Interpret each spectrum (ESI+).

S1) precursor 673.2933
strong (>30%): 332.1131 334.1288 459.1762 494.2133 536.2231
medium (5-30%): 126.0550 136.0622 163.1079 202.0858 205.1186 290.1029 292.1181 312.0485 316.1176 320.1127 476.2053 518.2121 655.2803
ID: Low-mass fragments fit 163.1079 C6H15N2O3+, 136.0622 C5H6N5+, 126.0550 C6H8NO2+. No formula scored well. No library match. RT 1.2 min.

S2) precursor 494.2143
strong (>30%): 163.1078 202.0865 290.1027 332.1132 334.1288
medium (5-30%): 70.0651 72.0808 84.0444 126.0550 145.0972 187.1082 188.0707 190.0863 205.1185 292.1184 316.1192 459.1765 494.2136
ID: Precursor loses H2O + NH3 to 459.1765. Low-mass fragments fit 163.1078 C6H15N2O3+, 126.0550 C6H8NO2+, 70.0651 C4H8N+. Ranked ion formulas (unconfirmed): C23H32N3O9+ (score 0.45, explains 93%). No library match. RT 1.2 min.

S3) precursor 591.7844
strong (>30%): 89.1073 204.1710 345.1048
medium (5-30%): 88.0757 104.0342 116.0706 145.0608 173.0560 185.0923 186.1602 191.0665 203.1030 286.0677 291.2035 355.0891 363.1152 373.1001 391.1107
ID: Low-mass fragments fit 173.0560 C6H9N2O4+, 104.0342 C3H6NO3+, 89.1073 C4H13N2+. No formula scored well. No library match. RT 1.2 min.

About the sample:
Sample origin: Burkholderia
Acquired on: Orbitrap ID-X
Preparation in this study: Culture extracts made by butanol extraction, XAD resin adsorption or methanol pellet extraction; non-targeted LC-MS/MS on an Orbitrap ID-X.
Sample: extract: XAD resin; method: Orbitrap ID-X LC-MS/MS; medium: M9
Title: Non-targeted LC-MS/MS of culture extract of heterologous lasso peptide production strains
